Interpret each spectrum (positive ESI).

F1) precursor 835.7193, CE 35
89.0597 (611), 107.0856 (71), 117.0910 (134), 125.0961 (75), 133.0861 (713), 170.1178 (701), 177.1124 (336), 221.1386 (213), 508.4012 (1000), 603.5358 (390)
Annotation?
Tentative composition C50H95N2O7+. The spectrum may be mixed. RT 8.5 min.
Annotated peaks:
- 107.0856: C8H11+
- 117.0910: C6H13O2+
- 125.0961: C8H13O+
- 170.1178: C9H16NO2+
- 508.4012: C30H54NO5+
- 603.5358: C39H71O4+

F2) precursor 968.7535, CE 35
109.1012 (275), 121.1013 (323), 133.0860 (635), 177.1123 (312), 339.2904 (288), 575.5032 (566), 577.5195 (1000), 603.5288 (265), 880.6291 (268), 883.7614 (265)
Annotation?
Tentative composition C57H103NNaO9+. Another ion of the same compound would help confirm this. RT 8.5 min.
Annotated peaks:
- 109.1012: C8H13+
- 121.1013: C9H13+
- 339.2904: C21H39O3+

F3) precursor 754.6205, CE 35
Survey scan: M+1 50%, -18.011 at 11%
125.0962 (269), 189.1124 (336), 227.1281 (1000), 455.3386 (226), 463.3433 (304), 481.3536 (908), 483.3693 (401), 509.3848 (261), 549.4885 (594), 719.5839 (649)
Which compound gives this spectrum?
Tentative composition C44H84NO8+. RT 8.6 min.
Annotated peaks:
- 125.0962: C8H13O+
- 189.1124: C9H17O4+
- 227.1281: C12H19O4+
- 455.3386: C26H47O6+
- 481.3536: C28H49O6+
- 483.3693: C28H51O6+
- 509.3848: C30H53O6+
- 549.4885: C35H65O4+
- 719.5839: C44H79O7+ (loss of H2O + NH3)

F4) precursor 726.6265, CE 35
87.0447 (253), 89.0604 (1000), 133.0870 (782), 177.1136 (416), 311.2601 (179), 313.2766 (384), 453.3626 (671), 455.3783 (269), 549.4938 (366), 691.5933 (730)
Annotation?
Tentative composition C43H84NO7+. The spectrum may be mixed. RT 8.6 min.

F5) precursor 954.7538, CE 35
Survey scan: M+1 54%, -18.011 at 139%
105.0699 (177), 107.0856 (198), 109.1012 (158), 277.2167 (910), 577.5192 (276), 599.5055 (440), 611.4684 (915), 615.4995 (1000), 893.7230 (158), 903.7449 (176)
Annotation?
Low-mass fragments fit 109.1012 C8H13+, 107.0856 C8H11+, 105.0699 C8H9+. RT 8.6 min.

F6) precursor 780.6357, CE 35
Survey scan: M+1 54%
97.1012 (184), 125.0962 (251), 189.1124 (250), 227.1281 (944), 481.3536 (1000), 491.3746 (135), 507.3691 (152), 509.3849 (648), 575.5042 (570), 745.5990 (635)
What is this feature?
Tentative composition C46H86NO8+. RT 8.6 min.
Annotated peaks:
- 97.1012: C7H13+
- 125.0962: C8H13O+
- 189.1124: C9H17O4+
- 227.1281: C12H19O4+
- 481.3536: C28H49O6+
- 491.3746: C30H51O5+
- 507.3691: C30H51O6+
- 509.3849: C30H53O6+
- 575.5042: C37H67O4+
- 745.5990: C46H81O7+ (loss of H2O + NH3)

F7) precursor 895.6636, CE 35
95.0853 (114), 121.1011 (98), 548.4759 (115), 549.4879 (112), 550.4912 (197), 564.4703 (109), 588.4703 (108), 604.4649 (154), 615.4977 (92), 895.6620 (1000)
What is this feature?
Low-mass fragments fit 121.1011 C9H13+, 95.0853 C7H11+. The spectrum may be mixed. RT 8.6 min.

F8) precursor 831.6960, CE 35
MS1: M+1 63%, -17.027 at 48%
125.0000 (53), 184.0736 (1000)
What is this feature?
C47H96N2O7P+; most likely C47H95N2O7P as [M+H]+. No structure assigned. RT 8.6 min.
Annotated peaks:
- 125.0000: C2H6O4P+
- 184.0736: C5H15NO4P+

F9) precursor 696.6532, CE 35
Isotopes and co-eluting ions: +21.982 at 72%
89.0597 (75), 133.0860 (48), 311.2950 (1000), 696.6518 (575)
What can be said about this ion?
Tentative composition C43H86NO5+. RT 8.6 min.
Annotated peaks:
- 311.2950: C20H39O2+
- 696.6518: C43H86NO5+ (precursor)
Chance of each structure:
- 2-hydroxyethyl-methyl-bis(2-octadecanoyloxyethyl)azanium, CCCCCCCCCCCCCCCCCC(=O)OCC[N+](C)(CCO)CCOC(=O)CCCCCCCCCCCCCCCCC as [M]+, p=0.43
- CCCCCCCCCCCCCCCCCC(=O)OCCN(CCCO)CCOC(=O)CCCCCCCCCCCCCCCCC as [M+H]+, p=0.05
- something else, p=0.52

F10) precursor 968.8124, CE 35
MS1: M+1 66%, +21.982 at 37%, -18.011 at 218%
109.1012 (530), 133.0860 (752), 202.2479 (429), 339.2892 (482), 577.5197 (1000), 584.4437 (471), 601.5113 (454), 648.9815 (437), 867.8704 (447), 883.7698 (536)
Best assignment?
Low-mass fragments fit 109.1012 C8H13+. RT 8.6 min.

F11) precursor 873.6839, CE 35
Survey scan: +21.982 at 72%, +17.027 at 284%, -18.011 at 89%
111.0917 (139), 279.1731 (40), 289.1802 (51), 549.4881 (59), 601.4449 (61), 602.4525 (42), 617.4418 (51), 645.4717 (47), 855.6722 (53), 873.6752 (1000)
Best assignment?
Losses from the precursor: H2O to 855.6722. Low-mass fragments fit 111.0917 C6H11N2+. RT 8.6 min.

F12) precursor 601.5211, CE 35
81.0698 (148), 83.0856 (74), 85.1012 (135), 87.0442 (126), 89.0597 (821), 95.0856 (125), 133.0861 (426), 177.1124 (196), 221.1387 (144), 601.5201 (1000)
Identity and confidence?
Tentative composition C39H69O4+. The spectrum may be mixed. RT 8.6 min.
Annotated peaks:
- 81.0698: C6H9+
- 83.0856: C6H11+
- 85.1012: C6H13+
- 87.0442: C4H7O2+
- 95.0856: C7H11+
- 601.5201: C39H69O4+ (precursor)

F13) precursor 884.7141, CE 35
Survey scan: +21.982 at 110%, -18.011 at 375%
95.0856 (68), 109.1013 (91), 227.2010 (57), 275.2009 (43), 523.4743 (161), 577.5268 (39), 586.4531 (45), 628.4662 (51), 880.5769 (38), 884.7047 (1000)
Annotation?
Low-mass fragments fit 109.1013 C8H13+, 95.0856 C7H11+. RT 8.6 min.

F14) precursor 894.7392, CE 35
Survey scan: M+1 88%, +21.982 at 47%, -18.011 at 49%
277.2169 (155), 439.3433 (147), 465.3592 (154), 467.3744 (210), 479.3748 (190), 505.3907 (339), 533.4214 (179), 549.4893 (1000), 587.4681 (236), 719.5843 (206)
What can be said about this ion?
No annotation. RT 8.6 min.

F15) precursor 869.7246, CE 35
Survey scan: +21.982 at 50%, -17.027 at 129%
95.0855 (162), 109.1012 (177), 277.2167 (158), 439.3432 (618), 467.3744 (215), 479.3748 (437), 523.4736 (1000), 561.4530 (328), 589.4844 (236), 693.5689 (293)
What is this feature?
Low-mass fragments fit 109.1012 C8H13+, 95.0855 C7H11+. RT 8.6 min.

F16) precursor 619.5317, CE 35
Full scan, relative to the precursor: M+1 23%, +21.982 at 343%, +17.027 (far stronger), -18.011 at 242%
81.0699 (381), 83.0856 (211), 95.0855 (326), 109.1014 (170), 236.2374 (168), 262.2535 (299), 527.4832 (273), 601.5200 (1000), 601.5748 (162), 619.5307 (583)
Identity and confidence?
C39H71O5+; most likely C39H70O5 as [M+H]+. No structure assigned. RT 8.6 min.
Annotated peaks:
- 81.0699: C6H9+
- 83.0856: C6H11+
- 95.0855: C7H11+
- 109.1014: C8H13+
- 527.4832: C36H63O2+ (loss of C3H8O3)
- 601.5200: C39H69O4+ (loss of H2O)
- 619.5307: C39H71O5+ (precursor)

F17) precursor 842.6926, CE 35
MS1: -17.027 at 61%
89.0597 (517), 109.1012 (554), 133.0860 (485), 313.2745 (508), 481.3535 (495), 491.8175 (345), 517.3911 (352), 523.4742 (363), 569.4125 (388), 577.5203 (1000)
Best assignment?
Low-mass fragments fit 109.1012 C8H13+, 89.0597 C4H9O2+. Often a marker: 89.0597 (polyethylene glycol unit); isomers are possible. RT 8.6 min.

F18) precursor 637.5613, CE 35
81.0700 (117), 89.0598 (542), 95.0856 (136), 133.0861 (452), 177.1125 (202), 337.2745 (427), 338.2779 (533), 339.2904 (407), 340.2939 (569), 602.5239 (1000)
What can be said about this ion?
Tentative composition C39H74NO5+. Class: Glycerolipids. What was isolated is the M+1 isotope of that ion. The spectrum may be mixed. RT 8.6 min.

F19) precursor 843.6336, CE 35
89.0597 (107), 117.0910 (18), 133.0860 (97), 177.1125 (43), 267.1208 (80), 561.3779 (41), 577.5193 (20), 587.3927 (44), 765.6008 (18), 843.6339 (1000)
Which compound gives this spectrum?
Tentative composition C49H88NaO9+. The spectrum may be mixed. RT 8.7 min.
Annotated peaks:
- 117.0910: C6H13O2+
- 267.1208: C12H20NaO5+
- 587.3927: C33H56NaO7+
- 843.6339: C49H88NaO9+ (precursor)

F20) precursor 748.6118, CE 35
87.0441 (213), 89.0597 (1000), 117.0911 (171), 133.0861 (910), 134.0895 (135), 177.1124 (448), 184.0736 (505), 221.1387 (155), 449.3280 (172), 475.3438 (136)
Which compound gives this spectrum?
Low-mass fragments fit 117.0911 C6H13O2+, 89.0597 C4H9O2+, 87.0441 C4H7O2+. Often a marker: 89.0597 (polyethylene glycol unit); isomers are possible. The spectrum may be mixed. RT 8.7 min.

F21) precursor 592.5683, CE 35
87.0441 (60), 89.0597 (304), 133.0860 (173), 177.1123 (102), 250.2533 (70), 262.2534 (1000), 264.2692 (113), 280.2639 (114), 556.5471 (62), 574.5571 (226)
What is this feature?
A weak lead: Cer 38:2;O2, C38H73NO3, [M+H]+. The spectrum may be mixed. RT 8.7 min.
Annotated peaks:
- 87.0441: C4H7O2+
- 250.2533: C17H32N+
- 262.2534: C18H32N+
- 264.2692: C18H34N+
- 280.2639: C18H34NO+
- 556.5471: C38H70NO+ (loss of 2 H2O)
- 574.5571: C38H72NO2+ (loss of H2O)

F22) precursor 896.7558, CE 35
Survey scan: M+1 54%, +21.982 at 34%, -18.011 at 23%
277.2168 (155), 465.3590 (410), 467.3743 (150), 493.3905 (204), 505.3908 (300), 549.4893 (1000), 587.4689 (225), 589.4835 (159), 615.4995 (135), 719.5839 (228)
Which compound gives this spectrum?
Not annotated. RT 8.7 min.

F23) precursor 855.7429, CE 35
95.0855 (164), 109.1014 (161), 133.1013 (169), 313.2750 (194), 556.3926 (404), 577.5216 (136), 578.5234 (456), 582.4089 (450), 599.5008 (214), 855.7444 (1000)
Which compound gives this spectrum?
Low-mass fragments fit 109.1014 C8H13+, 95.0855 C7H11+. The spectrum may be mixed. RT 8.7 min.

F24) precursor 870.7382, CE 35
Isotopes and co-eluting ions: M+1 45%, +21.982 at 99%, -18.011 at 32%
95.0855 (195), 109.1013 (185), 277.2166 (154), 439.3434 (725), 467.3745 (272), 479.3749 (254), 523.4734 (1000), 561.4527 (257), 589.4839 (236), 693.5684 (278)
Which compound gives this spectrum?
Low-mass fragments fit 109.1013 C8H13+, 95.0855 C7H11+. RT 8.7 min.

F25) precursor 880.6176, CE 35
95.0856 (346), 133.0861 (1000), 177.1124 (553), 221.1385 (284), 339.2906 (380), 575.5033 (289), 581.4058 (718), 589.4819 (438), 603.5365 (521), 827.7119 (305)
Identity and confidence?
Low-mass fragments fit 95.0856 C7H11+. The spectrum may be mixed. RT 8.7 min.

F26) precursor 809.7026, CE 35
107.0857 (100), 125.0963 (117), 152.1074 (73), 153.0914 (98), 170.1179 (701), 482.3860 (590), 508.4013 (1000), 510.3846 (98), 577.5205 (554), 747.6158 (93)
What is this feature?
Low-mass fragments fit 170.1179 C9H16NO2+, 153.0914 C9H13O2+, 152.1074 C9H14NO+, 125.0963 C8H13O+, 107.0857 C8H11+. The spectrum may be mixed. RT 8.7 min.

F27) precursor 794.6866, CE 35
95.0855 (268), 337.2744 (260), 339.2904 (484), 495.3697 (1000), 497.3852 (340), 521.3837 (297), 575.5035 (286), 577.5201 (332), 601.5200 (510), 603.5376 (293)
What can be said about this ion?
Tentative composition C48H92NO7+. RT 8.7 min.
Annotated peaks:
- 95.0855: C7H11+
- 337.2744: C21H37O3+
- 339.2904: C21H39O3+
- 495.3697: C29H51O6+
- 497.3852: C29H53O6+
- 575.5035: C37H67O4+
- 577.5201: C37H69O4+
- 603.5376: C39H71O4+

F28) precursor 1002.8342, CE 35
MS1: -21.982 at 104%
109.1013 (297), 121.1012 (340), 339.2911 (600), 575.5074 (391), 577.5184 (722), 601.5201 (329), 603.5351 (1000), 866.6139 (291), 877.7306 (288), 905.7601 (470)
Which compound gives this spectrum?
Low-mass fragments fit 121.1012 C9H13+, 109.1013 C8H13+. RT 8.7 min.

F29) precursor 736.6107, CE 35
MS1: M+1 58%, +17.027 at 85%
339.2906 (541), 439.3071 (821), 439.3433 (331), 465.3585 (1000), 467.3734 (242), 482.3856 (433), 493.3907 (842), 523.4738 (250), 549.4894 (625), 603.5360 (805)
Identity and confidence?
Tentative composition C44H82NO7+. RT 8.7 min.
Annotated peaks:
- 339.2906: C21H39O3+
- 439.3071: C25H43O6+
- 439.3433: C26H47O5+
- 465.3585: C28H49O5+
- 467.3734: C28H51O5+
- 482.3856: C28H52NO5+
- 493.3907: C30H53O5+
- 523.4738: C33H63O4+
- 549.4894: C35H65O4+
- 603.5360: C39H71O4+

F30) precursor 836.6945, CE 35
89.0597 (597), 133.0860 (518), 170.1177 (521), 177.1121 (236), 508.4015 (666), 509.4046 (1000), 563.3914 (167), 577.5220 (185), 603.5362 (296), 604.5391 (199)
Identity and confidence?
Low-mass fragments fit 170.1177 C9H16NO2+, 89.0597 C4H9O2+. Often a marker: 89.0597 (polyethylene glycol unit); isomers are possible. RT 8.7 min.

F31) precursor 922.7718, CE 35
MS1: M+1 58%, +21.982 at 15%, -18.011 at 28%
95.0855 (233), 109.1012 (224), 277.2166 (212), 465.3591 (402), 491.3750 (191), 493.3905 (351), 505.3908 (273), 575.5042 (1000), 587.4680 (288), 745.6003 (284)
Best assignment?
Low-mass fragments fit 109.1012 C8H13+, 95.0855 C7H11+. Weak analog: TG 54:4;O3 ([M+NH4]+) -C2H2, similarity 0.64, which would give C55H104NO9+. RT 8.7 min.

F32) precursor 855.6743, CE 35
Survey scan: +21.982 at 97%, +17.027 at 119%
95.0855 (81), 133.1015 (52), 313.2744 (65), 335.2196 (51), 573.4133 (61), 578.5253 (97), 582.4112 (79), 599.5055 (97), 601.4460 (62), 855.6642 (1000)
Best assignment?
Low-mass fragments fit 95.0855 C7H11+. RT 8.7 min.

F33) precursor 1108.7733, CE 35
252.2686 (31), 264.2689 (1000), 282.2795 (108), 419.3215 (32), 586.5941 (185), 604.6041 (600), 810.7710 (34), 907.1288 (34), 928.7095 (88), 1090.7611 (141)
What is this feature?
C58H110NO18+; most likely C58H109NO18 as [M+H]+. No structure assigned. Class: Sphingolipids. RT 8.7 min.
Annotated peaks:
- 264.2689: C18H34N+
- 282.2795: C18H36NO+
- 928.7095: C52H98NO12+
- 1090.7611: C58H108NO17+ (loss of H2O)
Chance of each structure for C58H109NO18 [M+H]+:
- CCCCCCCCCCCCCC=CC(O)C(COC1OC(CO)C(OC2OC(CO)C(OC3OC(CO)C(O)C(O)C3O)C(O)C2O)C(O)C1O)NC(=O)CCCCCCCCCCCCCCCCCCCCC, p=0.29
- CCCCCCCCCCCCCC=CC(O)C(COC1OC(COC2OC(CO)C(OC3OC(CO)C(O)C(O)C3O)C(O)C2O)C(O)C(O)C1O)NC(=O)CCCCCCCCCCCCCCCCCCCCC, p=0.10
- iGb3Cer d18:1/22:0, CCCCCCCCCCCCCC=CC(O)C(COC1OC(CO)C(OC2OC(CO)C(O)C(OC3OC(CO)C(O)C(O)C3O)C2O)C(O)C1O)NC(=O)CCCCCCCCCCCCCCCCCCCCC, p=0.06
- something else, p=0.55

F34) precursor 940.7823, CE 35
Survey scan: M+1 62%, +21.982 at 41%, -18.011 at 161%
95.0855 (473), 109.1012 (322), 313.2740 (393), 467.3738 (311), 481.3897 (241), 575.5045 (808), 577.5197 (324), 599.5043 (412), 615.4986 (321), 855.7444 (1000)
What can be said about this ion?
Low-mass fragments fit 109.1012 C8H13+, 95.0855 C7H11+. RT 8.7 min.

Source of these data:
Acquired on: Obitrap ID-X Tribrid
Sample: run type: pooled QC; method: reversed-phase C18, positive ESI, lipidomics; material: Bone
Dataset: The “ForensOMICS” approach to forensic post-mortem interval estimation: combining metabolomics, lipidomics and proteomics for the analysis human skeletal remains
